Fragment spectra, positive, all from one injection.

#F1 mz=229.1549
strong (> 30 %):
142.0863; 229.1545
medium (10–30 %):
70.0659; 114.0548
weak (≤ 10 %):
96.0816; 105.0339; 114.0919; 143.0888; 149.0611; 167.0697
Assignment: [M]+ of C11H21N2O3; best candidate, uncertain: Tmap, CC(C(=O)N1CCCC1C(=O)[O-])[N+](C)(C)C. Estimated probability 0.66. tR 0.4 min.
Annotated peaks: 70.0659 C4H8N+ loss of C7H13NO3; 96.0816 C6H10N+ loss of C5H11NO3; 105.0339 C7H5O+ loss of C4H16N2O2; 114.0548 C5H8NO2+ loss of C6H13NO; 114.0919 C6H12NO+ loss of C5H9NO2; 142.0863 C7H12NO2+ loss of C4H9NO; 229.1545 C11H21N2O3+ (precursor)
Chance of each structure: Tmap, CC(C(=O)N1CCCC1C(=O)[O-])[N+](C)(C)C as [M]+ (66%); C[N+](C)(C)CCC(=O)N1CCCC1C(=O)O as [M]+ (in silico) (3%); not listed (31%)

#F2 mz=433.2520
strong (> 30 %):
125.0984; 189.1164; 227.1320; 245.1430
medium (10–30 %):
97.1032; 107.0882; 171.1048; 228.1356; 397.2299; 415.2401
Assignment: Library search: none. Formula: undetermined. Precursor loses H2O to 415.2401, 2 H2O to 397.2299. tR 4.9 min.

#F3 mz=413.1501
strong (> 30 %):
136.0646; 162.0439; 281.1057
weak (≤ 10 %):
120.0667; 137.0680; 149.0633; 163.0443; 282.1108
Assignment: Likely metal adduct ion. Estimated probability 0.58. tR 2.2 min.

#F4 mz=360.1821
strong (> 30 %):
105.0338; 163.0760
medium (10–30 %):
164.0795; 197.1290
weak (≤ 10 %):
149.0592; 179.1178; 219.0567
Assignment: [M+NH4]+ of C20H22O5; best candidate, uncertain: Di(propylene glycol) dibenzoate, CC(COCC(C)OC(=O)c1ccccc1)OC(=O)c1ccccc1. Class: Benzene and substituted derivatives. Estimated probability 0.62. tR 0.7 min.
Annotated peaks: 105.0338 C7H5O+; 149.0592 C9H9O2+; 163.0760 C10H11O2+ loss of C10H15NO3
Chance of each structure for C20H22O5 [M+NH4]+: Di(propylene glycol) dibenzoate, CC(COCC(C)OC(=O)c1ccccc1)OC(=O)c1ccccc1 (62%); 2-(2-benzoyloxypropoxy)propyl benzoate, CC(COC(=O)c1ccccc1)OCC(C)OC(=O)c1ccccc1 (14%); 2-(1-benzoyloxypropan-2-yloxy)propyl benzoate, CC(COC(=O)c1ccccc1)OC(C)COC(=O)c1ccccc1 (6%); 3-(3-benzoyloxypropoxy)propyl benzoate, O=C(OCCCOCCCOC(=O)c1ccccc1)c1ccccc1 (4%); not listed (14%)

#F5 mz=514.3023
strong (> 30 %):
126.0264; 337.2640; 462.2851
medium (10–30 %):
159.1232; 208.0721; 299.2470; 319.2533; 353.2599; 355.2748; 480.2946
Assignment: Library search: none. Formula: undetermined. Small ions: 159.1232 C6H15N4O+. tR 4.2 min.

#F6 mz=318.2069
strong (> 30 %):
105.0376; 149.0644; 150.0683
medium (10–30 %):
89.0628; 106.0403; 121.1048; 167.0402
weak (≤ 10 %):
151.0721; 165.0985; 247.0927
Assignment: Composition C19H28NO3+; not identified further. Much of the strong signal is not assigned to this ion. tR 3.5 min.

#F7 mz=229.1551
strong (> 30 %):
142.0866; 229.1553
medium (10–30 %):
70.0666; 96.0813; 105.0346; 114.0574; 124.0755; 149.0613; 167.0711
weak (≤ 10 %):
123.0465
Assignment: [M]+ of C11H21N2O3; best candidate, uncertain: Tmap, CC(C(=O)N1CCCC1C(=O)[O-])[N+](C)(C)C. This scan alone may not settle the call. Estimated probability 0.63. tR 0.4 min.
Annotated peaks: 96.0813 C6H10N+ loss of C5H11NO3; 124.0755 C7H10NO+ loss of C4H11NO2; 142.0866 C7H12NO2+ loss of C4H9NO; 229.1553 C11H21N2O3+ (precursor)
Chance of each structure for C11H20N2O3 [M]+: Tmap, CC(C(=O)N1CCCC1C(=O)[O-])[N+](C)(C)C (63%); not listed (37%)

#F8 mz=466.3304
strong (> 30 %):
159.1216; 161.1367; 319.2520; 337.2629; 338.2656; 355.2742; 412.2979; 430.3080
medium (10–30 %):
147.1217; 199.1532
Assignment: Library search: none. Formula: undetermined. Precursor loses 2 H2O to 430.3080, 3 H2O to 412.2979. tR 4.6 min.

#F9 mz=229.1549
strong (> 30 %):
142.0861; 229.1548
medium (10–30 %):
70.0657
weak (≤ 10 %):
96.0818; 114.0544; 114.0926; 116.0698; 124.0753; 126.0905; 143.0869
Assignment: [M]+ of C11H21N2O3; best candidate, uncertain: Tmap, CC(C(=O)N1CCCC1C(=O)[O-])[N+](C)(C)C. Estimated probability 0.66. tR 0.3 min.
Annotated peaks: 70.0657 C4H8N+ loss of C7H13NO3; 114.0544 C5H8NO2+ loss of C6H13NO; 124.0753 C7H10NO+ loss of C4H11NO2; 142.0861 C7H12NO2+ loss of C4H9NO; 229.1548 C11H21N2O3+ (precursor)
Chance of each structure: Tmap, CC(C(=O)N1CCCC1C(=O)[O-])[N+](C)(C)C as [M]+ (66%); C[N+](C)(C)CCC(=O)N1CCCC1C(=O)O as [M]+ (in silico) (3%); not listed (31%)

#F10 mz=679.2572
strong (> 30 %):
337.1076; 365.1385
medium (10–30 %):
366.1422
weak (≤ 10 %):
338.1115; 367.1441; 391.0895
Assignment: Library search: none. Candidate ion formulas, none certain: C31H44NaO15+ (score 0.48, explains 100%). tR 0.9 min.

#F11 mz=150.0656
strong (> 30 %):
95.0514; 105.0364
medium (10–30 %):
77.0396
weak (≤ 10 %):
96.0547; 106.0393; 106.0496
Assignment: C7H8N3O+; most likely C7H7N3O as [M+H]+. No structure assigned. Much of the strong signal is not assigned to this ion. tR 1.7 min.

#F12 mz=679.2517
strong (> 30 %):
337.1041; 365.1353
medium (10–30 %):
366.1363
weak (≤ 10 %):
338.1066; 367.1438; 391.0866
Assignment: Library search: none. Candidate ion formulas, none certain: C33H44O13P+ (score 0.27, explains 100%). tR 0.1 min.

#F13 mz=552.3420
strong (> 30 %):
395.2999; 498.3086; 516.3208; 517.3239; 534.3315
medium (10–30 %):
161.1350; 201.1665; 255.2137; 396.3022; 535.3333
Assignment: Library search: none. Formula: undetermined. Precursor loses H2O to 534.3315, 2 H2O to 516.3208, 3 H2O to 498.3086. tR 5.2 min.

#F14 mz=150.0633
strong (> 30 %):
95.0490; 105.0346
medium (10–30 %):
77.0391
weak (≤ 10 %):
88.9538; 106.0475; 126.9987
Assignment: Composition C9H9O2+; not identified further. What was isolated is the M+1 isotope of that ion. tR 0.1 min.

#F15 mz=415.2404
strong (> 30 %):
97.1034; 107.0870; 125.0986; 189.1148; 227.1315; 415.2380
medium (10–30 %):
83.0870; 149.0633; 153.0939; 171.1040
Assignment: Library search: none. Formula: undetermined. tR 4.8 min.

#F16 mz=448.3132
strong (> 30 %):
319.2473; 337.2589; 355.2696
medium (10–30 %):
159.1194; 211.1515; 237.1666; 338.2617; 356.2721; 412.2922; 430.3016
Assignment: Best ion formula, uncertain: C27H43O5+. What was isolated is the M+1 isotope of that ion. tR 5.0 min.

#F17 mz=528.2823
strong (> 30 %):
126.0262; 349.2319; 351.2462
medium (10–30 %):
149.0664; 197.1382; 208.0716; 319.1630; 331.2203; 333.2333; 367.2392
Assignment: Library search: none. Formula: undetermined. tR 3.7 min.

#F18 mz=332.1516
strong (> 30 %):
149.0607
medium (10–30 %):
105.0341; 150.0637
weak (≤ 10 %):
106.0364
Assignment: Best ion formula, uncertain: C18H22NO5+. This ion alone may not settle the call. Estimated probability 0.55. tR 0.9 min.
Annotated peaks: 105.0341 C7H5O+; 149.0607 C9H9O2+ loss of C9H13NO3

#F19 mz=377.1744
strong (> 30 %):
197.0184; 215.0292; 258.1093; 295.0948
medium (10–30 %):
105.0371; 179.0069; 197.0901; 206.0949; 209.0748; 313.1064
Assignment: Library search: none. Candidate ion formulas, none certain: C16H29N2O6S+ (score 0.10, explains 64%). tR 4.6 min.

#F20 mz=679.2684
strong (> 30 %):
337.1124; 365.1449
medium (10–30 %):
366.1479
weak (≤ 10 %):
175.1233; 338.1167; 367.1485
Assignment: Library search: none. Candidate ion formulas, none certain: C27H43N4O16+ (score 0.59, explains 100%). If right, neutral C27H42N4O16, [M+H]+. tR 2.5 min.

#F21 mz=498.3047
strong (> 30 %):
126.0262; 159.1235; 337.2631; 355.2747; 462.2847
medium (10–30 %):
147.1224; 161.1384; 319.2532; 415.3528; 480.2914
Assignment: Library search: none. Formula: undetermined. Precursor loses 2 H2O to 462.2847. Small ions: 159.1235 C6H15N4O+. tR 4.2 min.

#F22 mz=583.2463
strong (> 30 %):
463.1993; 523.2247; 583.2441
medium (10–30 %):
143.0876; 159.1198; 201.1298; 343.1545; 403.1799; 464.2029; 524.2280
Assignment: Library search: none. Formula: undetermined. Precursor loses C2H4O2 to 523.2247, C6H12O6 to 403.1799. tR 5.1 min.

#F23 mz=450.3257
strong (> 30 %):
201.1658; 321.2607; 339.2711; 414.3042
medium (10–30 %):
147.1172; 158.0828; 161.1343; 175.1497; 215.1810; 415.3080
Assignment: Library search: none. Formula: undetermined. Precursor loses 2 H2O to 414.3042. Small ions: 147.1172 C11H15+. tR 5.3 min.

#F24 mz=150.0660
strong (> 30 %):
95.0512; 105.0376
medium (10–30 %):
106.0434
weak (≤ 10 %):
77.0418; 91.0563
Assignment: C7H8N3O+; most likely C7H7N3O as [M+H]+. No structure assigned. Much of the strong signal is not assigned to this ion. tR 2.3 min.

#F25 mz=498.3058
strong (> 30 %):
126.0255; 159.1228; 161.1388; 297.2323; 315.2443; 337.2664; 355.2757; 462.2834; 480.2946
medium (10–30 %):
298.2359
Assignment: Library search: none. Formula: undetermined. Precursor loses H2O to 480.2946, 2 H2O to 462.2834. tR 4.2 min.

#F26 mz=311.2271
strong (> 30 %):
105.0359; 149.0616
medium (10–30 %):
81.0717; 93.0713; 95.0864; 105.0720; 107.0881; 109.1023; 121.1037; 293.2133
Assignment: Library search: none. Formula: undetermined. Small ions: 95.0864 C7H11+. tR 4.9 min.

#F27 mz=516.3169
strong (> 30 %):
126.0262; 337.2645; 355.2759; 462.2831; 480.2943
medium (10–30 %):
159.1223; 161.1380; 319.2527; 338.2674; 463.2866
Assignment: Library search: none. Formula: undetermined. Precursor loses 2 H2O to 480.2943, 3 H2O to 462.2831. tR 4.2 min.

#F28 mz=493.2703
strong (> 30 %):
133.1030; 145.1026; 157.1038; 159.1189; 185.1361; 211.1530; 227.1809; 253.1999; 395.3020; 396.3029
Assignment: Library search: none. Formula: undetermined. tR 5.0 min.

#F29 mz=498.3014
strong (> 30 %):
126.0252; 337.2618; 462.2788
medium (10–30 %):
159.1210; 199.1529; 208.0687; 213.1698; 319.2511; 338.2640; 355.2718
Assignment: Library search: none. Formula: undetermined. Precursor loses 2 H2O to 462.2788. tR 4.4 min.

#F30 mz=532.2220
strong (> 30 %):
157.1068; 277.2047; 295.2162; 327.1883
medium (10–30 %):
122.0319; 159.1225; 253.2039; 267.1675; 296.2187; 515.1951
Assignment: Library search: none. Formula: undetermined. Precursor loses NH3 to 515.1951. tR 3.4 min.

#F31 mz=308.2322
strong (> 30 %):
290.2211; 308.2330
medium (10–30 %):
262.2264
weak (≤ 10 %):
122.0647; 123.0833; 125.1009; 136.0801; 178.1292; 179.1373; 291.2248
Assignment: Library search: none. Formula: undetermined. Precursor loses H2O to 290.2211, CH2O2 to 262.2264. tR 4.3 min.

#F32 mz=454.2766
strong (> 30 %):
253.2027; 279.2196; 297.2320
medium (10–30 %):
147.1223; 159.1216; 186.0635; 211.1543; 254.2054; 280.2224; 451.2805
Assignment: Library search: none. Formula: undetermined. tR 4.6 min.

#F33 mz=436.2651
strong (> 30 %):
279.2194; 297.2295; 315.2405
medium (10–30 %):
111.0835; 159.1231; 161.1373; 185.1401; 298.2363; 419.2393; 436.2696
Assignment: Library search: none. Formula: undetermined. Precursor loses NH3 to 419.2393. tR 4.6 min.

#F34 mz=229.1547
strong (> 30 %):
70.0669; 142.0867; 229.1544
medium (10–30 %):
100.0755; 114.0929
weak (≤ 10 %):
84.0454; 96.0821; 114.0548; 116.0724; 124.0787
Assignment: [M]+ of C11H21N2O3; best candidate, uncertain: Tmap, CC(C(=O)N1CCCC1C(=O)[O-])[N+](C)(C)C. This scan alone may not settle the call. Estimated probability 0.59. tR 0.3 min.
Annotated peaks: 84.0454 C4H6NO+ loss of C7H15NO2; 100.0755 C5H10NO+ loss of C6H11NO2; 114.0548 C5H8NO2+ loss of C6H13NO; 142.0867 C7H12NO2+ loss of C4H9NO; 229.1544 C11H21N2O3+ (precursor)
Chance of each structure: Tmap, CC(C(=O)N1CCCC1C(=O)[O-])[N+](C)(C)C as [M]+ (59%); C[N+](C)(C)CCC(=O)N1CCCC1C(=O)O as [M]+ (in silico) (3%); not listed (38%)

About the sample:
Source: Homo sapiens
Acquired on: maXis
Preparation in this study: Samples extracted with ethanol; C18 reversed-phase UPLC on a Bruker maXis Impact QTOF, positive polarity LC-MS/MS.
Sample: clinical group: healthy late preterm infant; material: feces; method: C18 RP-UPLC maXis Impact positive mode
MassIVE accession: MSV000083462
